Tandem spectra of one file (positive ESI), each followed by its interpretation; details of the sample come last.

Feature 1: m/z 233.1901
51.9298 (rel. 1), 57.0704 (rel. 4) <C4H9+>, 70.8916 (rel. 1), 91.8670 (rel. 1), 149.0942 (rel. 1), 161.0959 (rel. 1) <C11H13O+>, 217.1586 (rel. 10) <C15H21O+>, 233.1900 (rel. 100) <C16H25O+ precursor>
Result: Ion C16H25O+, likely [M+H]+ of C16H24O; structure open. Estimated probability 0.90. Retention 6.2 min.
Chance of each structure for C16H24O [M+H]+: 1-(3,5-ditert-butylphenyl)ethanone, CC(=O)c1cc(C(C)(C)C)cc(C(C)(C)C)c1 0.08; 2,6-ditert-butyl-4-ethenylphenol, C=Cc1cc(C(C)(C)C)c(O)c(C(C)(C)C)c1 0.08; something else 0.84

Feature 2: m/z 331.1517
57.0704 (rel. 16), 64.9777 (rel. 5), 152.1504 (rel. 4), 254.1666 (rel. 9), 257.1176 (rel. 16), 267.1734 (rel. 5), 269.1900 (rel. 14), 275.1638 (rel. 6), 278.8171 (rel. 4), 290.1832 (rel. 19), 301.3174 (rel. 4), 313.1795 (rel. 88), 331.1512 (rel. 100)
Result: Best ion formula, uncertain: C17H24NaO5+. This scan alone may not settle the call. Retention 6.2 min.

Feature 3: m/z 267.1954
57.0704 (rel. 18) <C4H9+>, 98.9841 (rel. 32), 109.0648 (rel. 4), 111.0440 (rel. 9) <C6H7O2+>, 113.0598 (rel. 3), 137.0597 (rel. 13) <C8H9O2+>, 137.0961 (rel. 5) <C9H13O+>, 155.0702 (rel. 47) <C8H11O3+>, 165.1273 (rel. 7) <C11H17O+>, 193.1227 (rel. 20) <C12H17O2+>, 211.1328 (rel. 100) <C12H19O3+>, 267.1956 (rel. 14) <C16H27O3+ precursor>
Result: Ion C16H27O3+, likely [M+H]+ of C16H26O3; structure open. Estimated probability 0.87. Retention 6.3 min.

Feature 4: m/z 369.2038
57.0704 (rel. 3), 79.9754 (rel. 3), 91.8687 (rel. 4), 179.8446 (rel. 4), 190.0965 (rel. 46), 201.0885 (rel. 83) <C11H14NaO2+>, 202.0964 (rel. 100) <C11H15NaO2+•>, 203.1055 (rel. 4), 214.7565 (rel. 5), 334.2822 (rel. 14), 352.2903 (rel. 6), 369.2042 (rel. 89) <C21H30NaO4+ precursor>
Result: Best ion formula, uncertain: C21H30NaO4+. This ion alone may not settle the call. Estimated probability 0.70. Retention 6.3 min.

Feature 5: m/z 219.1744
57.0703 (rel. 10) <C4H9+>, 81.0701 (rel. 2) <C6H9+>, 82.9448 (rel. 2), 91.8693 (rel. 2), 95.0854 (rel. 2) <C7H11+>, 107.0857 (rel. 2) <C8H11+>, 121.1010 (rel. 5) <C9H13+>, 133.1012 (rel. 10) <C10H13+>, 135.1166 (rel. 6) <C10H15+>, 145.1012 (rel. 3) <C11H13+>, 149.1328 (rel. 4) <C11H17+>, 159.1166 (rel. 6) <C12H15+>, 162.1029 (rel. 2), 163.1113 (rel. 9) <C11H15O+>, 191.1795 (rel. 5) <C14H23+>, 201.1640 (rel. 5) <C15H21+>, 203.1440 (rel. 2) <C14H19O+>, 219.1742 (rel. 100) <C15H23O+ precursor>
Result: [M+H-H2O]+ of C15H24O2; best candidate, uncertain: 3,5-Di-tert-butyl-4-hydroxybenzyl alcohol, CC(C)(C)c1cc(CO)cc(C(C)(C)C)c1O. Estimated probability 0.57. Retention 6.3 min.
Chance of each structure for C15H24O2 [M+H-H2O]+: 3,5-Di-tert-butyl-4-hydroxybenzyl alcohol, CC(C)(C)c1cc(CO)cc(C(C)(C)C)c1O 0.57; something else 0.43

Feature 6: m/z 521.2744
57.0704 (rel. 72) <C4H9+>, 97.0647 (rel. 13) <C6H9O+>, 135.1169 (rel. 10) <C10H15+>, 177.0913 (rel. 9) <C11H13O2+>, 179.0712 (rel. 10) <C10H11O3+>, 179.1065 (rel. 24) <C11H15O2+>, 247.1692 (rel. 9) <C16H23O2+>, 273.1122 (rel. 24) <C16H17O4+>, 329.1748 (rel. 68) <C20H25O4+>, 341.1765 (rel. 14), 343.1537 (rel. 17) <C20H23O5+>, 347.1853 (rel. 26) <C20H27O5+>, 359.1859 (rel. 18) <C21H27O5+>, 361.1643 (rel. 12) <C20H25O6+>, 399.2166 (rel. 16) <C24H31O5+>, 417.2270 (rel. 100) <C24H33O6+>, 425.2296 (rel. 13), 459.2369 (rel. 13) <C26H35O7+>
Result: Ion C28H41O9+, likely [M+H]+ of C28H40O9; structure open. Estimated probability 0.87. Retention 6.4 min.

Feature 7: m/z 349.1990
52.9907 (rel. 4), 57.0704 (rel. 15) <C4H9+>, 69.0703 (rel. 4) <C5H9+>, 79.9423 (rel. 4), 186.2335 (rel. 5), 249.1463 (rel. 75) <C13H22NaO3+>, 275.1252 (rel. 9) <C14H20NaO4+>, 293.1362 (rel. 100) <C14H22NaO5+>, 317.1739 (rel. 6), 349.2000 (rel. 27) <C18H30NaO5+ precursor>
Result: Best ion formula, uncertain: C18H30NaO5+. This scan alone may not settle the call. Estimated probability 0.67. Retention 6.4 min.

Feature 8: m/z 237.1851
57.0704 (rel. 15) <C4H9+>, 71.0930 (rel. 4), 73.9939 (rel. 4), 81.0700 (rel. 4) <C6H9+>, 95.0860 (rel. 4) <C7H11+>, 111.1170 (rel. 4) <C8H15+>, 147.0147 (rel. 4), 149.0965 (rel. 5) <C10H13O+>, 175.1122 (rel. 6) <C12H15O+>, 177.0914 (rel. 7), 181.1214 (rel. 10) <C11H17O2+>, 193.1226 (rel. 9) <C12H17O2+>, 198.1199 (rel. 3), 219.1014 (rel. 7), 237.1850 (rel. 100) <C15H25O2+ precursor>
Result: Ion C15H25O2+, likely [M+H]+ of C15H24O2; structure open. Estimated probability 0.71. Retention 6.4 min.

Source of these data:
Source given for the study: environmental samples
Instrument: Q Exactive
Method: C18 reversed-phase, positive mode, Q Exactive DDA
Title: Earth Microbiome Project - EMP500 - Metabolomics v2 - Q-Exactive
